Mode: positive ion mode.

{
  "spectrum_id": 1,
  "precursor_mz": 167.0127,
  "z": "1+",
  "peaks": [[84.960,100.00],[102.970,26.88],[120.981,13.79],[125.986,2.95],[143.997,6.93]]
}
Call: Reads as inorganic or metal-containing ion. Retention 7.0 min.

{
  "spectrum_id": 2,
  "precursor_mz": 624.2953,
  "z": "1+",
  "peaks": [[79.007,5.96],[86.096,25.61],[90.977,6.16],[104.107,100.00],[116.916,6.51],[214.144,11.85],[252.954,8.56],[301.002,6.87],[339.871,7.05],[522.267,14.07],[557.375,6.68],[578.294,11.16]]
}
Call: Low-mass fragments fit 104.107 C5H14NO+, 86.096 C5H12N+. Possible markers: 104.107 (choline), 86.096 (leucine or isoleucine immonium). Retention 7.0 min.

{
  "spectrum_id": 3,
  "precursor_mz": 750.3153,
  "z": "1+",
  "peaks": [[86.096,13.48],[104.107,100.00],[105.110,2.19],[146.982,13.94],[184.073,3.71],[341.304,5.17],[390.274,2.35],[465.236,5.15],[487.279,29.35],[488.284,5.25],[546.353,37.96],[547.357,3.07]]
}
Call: Low-mass fragments fit 104.107 C5H14NO+, 86.096 C5H12N+. Possible markers: 104.107 (choline). Retention 7.0 min.
